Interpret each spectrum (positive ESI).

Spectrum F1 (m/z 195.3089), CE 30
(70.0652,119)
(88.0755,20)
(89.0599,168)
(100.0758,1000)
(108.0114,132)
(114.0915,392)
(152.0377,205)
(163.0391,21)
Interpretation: No formula scored well. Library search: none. tR 6.2 min.

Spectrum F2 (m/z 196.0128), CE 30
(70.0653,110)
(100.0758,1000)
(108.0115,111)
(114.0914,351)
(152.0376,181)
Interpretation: No formula scored well. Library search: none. The spectrum may be mixed. tR 6.2 min.

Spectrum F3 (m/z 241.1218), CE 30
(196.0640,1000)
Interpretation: The ion is C8H21N2O4S+. A better scan would help confirm this. tR 6.3 min.
Peak formulas, by exact mass: 196.0640 C6H14NO4S+

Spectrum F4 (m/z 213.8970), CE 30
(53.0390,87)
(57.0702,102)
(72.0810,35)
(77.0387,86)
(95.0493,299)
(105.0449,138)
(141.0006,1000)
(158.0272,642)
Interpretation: No formula scored well. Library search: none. The spectrum may be mixed. tR 6.3 min.

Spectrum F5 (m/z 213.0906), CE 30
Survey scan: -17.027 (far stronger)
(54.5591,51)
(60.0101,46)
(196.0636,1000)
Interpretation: The ion is C6H17N2O4S+. A better scan would help confirm this. tR 6.3 min.
Peak formulas, by exact mass: 196.0636 C6H14NO4S+
Possible structures for C6H13NO4S [M+NH4]+ (probability): MES, O=S(=O)(O)CCN1CCOCC1 0.30; not listed 0.70

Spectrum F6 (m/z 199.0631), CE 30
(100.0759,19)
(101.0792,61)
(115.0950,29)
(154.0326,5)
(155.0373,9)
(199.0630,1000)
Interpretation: The ion is C6H13FNO3S+. What was isolated is the M+1 isotope of that ion. tR 6.3 min.

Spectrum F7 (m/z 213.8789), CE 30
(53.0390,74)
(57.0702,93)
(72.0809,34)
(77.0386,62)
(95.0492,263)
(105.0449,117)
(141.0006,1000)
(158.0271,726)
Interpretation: No formula scored well. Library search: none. The spectrum may be mixed. tR 6.3 min.

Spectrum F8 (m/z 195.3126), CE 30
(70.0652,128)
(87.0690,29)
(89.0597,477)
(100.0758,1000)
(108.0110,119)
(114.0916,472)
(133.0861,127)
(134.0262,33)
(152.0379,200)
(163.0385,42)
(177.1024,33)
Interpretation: No formula scored well. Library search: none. tR 6.3 min.

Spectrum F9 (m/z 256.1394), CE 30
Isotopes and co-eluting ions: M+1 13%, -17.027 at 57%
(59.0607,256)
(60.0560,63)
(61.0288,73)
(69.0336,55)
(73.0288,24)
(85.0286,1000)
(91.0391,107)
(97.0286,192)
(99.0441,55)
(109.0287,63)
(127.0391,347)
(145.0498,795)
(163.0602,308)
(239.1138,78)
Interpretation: [M+NH4]+ of C9H18O7; a weak lead is 2-Hydroxypropyl beta-D-glucopyranoside, CC(O)COC1OC(CO)C(O)C(O)C1O or something close to it. Class: Organooxygen compounds. tR 6.3 min.
Peak formulas, by exact mass: 61.0288 C2H5O2+; 69.0336 C4H5O+; 85.0286 C4H5O2+; 91.0391 C3H7O3+; 97.0286 C5H5O2+; 99.0441 C5H7O2+; 109.0287 C6H5O2+; 127.0391 C6H7O3+; 145.0498 C6H9O4+; 163.0602 C6H11O5+; 239.1138 C9H19O7+
Possible structures for C9H18O7 [M+NH4]+ (probability): 2-Hydroxypropyl beta-D-glucopyranoside, CC(O)COC1OC(CO)C(O)C(O)C1O 0.24; not listed 0.76

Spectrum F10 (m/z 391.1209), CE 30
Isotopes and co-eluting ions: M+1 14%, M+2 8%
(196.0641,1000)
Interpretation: Likely MES, O=S(=O)(O)CCN1CCOCC1 (C6H13NO4S, [2M+H]+). Another ion of the same compound would help confirm this. tR 6.3 min.
Peak formulas, by exact mass: 196.0641 C6H14NO4S+

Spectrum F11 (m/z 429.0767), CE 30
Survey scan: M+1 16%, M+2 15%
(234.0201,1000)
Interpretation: Ion formula probably C12H26KN2O8S2+. Another ion of the same compound would help confirm this. tR 6.3 min.
Peak formulas, by exact mass: 234.0201 C6H13KNO4S+

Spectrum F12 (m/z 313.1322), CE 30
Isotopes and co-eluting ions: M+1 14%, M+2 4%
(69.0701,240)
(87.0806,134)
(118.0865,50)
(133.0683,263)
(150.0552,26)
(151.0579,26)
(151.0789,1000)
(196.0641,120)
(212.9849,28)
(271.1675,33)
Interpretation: C12H25O7S+; most likely C12H24O7S as [M+H]+. No structure assigned. tR 6.3 min.
Peak formulas, by exact mass: 69.0701 C5H9+; 87.0806 C5H11O+; 133.0683 C6H13OS+; 151.0789 C6H15O2S+
Possible structures for C12H24O7S [M+H]+ (probability): C[S+]([O-])CCCCCOC1OC(CO)C(O)C(O)C1O (in silico) 0.14; not listed 0.86

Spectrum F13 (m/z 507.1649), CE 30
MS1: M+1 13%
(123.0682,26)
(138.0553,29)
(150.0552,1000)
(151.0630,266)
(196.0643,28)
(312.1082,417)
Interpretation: Candidate ion formulas, none certain: C20H31N2O11S+ (score 0.67, explains 100%). If C20H31N2O11S+: assigned ions: 312.1082 C14H18NO7+, 150.0552 C8H8NO2+. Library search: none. tR 6.3 min.

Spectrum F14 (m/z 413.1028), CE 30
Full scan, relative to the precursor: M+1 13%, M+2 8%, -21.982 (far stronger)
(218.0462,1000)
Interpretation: [2M+Na]+ of C6H13NO4S; a weak lead is MES, O=S(=O)(O)CCN1CCOCC1 or something close to it. Another ion of the same compound would help confirm this. tR 6.4 min.
Peak formulas, by exact mass: 218.0462 C6H13NNaO4S+

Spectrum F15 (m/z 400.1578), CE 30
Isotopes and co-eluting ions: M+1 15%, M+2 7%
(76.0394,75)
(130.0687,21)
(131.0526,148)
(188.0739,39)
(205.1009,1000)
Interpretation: By mass alone: 76.0394 C2H6NO2+. Candidate ion formulas, none certain: C22H26NO4S+ (score 0.23, explains 94%). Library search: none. tR 6.4 min.

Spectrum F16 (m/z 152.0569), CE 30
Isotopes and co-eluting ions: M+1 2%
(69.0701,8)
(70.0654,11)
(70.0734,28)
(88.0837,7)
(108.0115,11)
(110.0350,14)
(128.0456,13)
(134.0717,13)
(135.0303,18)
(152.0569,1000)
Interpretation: The ion is C5H6N5O+. tR 6.4 min.

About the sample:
Species: Arabidopsis thaliana
MS platform: Thermo Q Exactive HF hybrid Orbitrap
Method: HILIC amide, positive mode
Material: plant tissue
Dataset: Arabidopsis Nit1 knockout metabolomics
Repository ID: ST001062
